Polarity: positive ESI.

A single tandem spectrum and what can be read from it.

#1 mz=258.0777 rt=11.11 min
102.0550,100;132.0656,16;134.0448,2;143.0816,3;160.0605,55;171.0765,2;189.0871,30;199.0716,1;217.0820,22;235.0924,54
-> Tentatively Ethylenediaminetriacetic acid, O=C(O)CNCCN(CC(=O)O)CC(=O)O (C8H14N2O6, [M+Na]+). What was isolated is the M+1 isotope of that ion. Confidence 0.66.
